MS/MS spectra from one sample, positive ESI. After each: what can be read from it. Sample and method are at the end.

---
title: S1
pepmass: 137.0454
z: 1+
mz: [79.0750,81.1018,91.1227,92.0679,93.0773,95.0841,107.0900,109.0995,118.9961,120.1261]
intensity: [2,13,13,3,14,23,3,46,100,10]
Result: The ion is C5H5N4O+. This scan alone may not settle the call. Much of the strong signal is not assigned to this ion. It comes off at 235 s.

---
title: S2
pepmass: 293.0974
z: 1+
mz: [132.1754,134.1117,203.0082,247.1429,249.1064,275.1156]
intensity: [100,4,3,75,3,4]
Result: Best ion formula, uncertain: C10H17N2O8+. Another ion of the same compound would help confirm this. Much of the strong signal is not assigned to this ion. It comes off at 235 s.

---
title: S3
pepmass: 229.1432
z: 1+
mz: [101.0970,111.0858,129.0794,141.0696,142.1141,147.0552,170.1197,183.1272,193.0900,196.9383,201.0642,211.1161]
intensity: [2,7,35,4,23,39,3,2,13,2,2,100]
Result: Best ion formula, uncertain: C12H21O4+. This scan alone may not settle the call. Much of the strong signal is not assigned to this ion. It comes off at 235 s.

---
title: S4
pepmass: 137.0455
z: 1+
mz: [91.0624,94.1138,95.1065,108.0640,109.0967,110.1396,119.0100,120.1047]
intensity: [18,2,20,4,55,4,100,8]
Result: Best ion formula, uncertain: C5H5N4O+. This scan alone may not settle the call. Estimated probability 0.65. It comes off at 236 s.
Structure candidates for C5H4N4O [M+H]+, most likely first: 0.21 Hypoxanthine, Oc1ncnc2nc[nH]c12 | 0.79 none of these

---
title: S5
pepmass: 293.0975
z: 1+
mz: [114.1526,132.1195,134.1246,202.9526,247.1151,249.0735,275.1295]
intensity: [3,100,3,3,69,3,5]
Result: Likely metal adduct ion. This scan alone may not settle the call. Estimated probability 0.81. It comes off at 236 s.

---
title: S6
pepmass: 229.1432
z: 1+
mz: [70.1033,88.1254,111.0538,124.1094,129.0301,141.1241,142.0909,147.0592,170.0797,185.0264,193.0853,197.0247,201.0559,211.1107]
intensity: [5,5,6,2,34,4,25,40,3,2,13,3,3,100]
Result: Best ion formula, uncertain: C12H21O4+. This scan alone may not settle the call. Much of the strong signal is not assigned to this ion. It comes off at 236 s.

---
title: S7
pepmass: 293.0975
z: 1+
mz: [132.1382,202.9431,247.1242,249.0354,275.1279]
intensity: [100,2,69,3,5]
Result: Best ion formula, uncertain: C10H17N2O8+. Another ion of the same compound would help confirm this. Much of the strong signal is not assigned to this ion. It comes off at 237 s.

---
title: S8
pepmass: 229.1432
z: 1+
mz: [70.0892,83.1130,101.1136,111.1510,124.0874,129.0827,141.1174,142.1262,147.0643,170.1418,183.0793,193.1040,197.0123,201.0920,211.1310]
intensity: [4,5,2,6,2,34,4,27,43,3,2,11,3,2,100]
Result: Best ion formula, uncertain: C12H21O4+. This scan alone may not settle the call. Estimated probability 0.85. It comes off at 237 s.

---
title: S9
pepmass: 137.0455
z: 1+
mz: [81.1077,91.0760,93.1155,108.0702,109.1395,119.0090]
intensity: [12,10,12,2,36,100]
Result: Best ion formula, uncertain: C5H5N4O+. This scan alone may not settle the call. Much of the strong signal is not assigned to this ion. It comes off at 238 s.

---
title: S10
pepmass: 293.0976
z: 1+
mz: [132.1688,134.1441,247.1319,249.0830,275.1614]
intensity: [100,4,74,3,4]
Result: Likely metal adduct ion. This scan alone may not settle the call. Estimated probability 0.81. It comes off at 238 s.

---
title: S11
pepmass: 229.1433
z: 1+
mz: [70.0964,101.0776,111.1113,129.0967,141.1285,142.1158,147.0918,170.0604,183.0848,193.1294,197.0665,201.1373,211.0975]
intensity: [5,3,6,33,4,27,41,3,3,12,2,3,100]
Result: Best ion formula, uncertain: C12H21O4+. This scan alone may not settle the call. Much of the strong signal is not assigned to this ion. It comes off at 239 s.

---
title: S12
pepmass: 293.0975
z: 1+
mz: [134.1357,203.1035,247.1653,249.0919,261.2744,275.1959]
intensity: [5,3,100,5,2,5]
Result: Best ion formula, uncertain: C10H17N2O8+. Another ion of the same compound would help confirm this. Much of the strong signal is not assigned to this ion. It comes off at 239 s.

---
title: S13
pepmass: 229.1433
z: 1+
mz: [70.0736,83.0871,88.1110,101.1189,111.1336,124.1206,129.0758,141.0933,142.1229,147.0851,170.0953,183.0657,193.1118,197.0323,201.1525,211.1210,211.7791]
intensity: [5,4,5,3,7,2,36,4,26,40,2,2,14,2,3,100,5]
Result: The ion is C12H21O4+. This scan alone may not settle the call. Much of the strong signal is not assigned to this ion. It comes off at 240 s.

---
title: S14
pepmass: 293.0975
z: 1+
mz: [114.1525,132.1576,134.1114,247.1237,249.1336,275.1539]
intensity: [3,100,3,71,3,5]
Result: Best ion formula, uncertain: C10H17N2O8+. Another ion of the same compound would help confirm this. Much of the strong signal is not assigned to this ion. It comes off at 240 s.

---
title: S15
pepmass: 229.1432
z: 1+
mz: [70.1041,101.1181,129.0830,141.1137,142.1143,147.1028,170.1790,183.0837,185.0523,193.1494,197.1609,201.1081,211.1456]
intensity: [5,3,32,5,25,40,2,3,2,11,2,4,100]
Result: Best ion formula, uncertain: C12H21O4+. This scan alone may not settle the call. Much of the strong signal is not assigned to this ion. It comes off at 241 s.

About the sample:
Source: Homo sapiens
Acquired on: LTQ Orbitrap Velos (Thermo Scientific)
Material: maternal plasma
Data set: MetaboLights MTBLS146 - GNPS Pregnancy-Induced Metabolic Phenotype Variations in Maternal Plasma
Keywords: Homo sapiens
Accession: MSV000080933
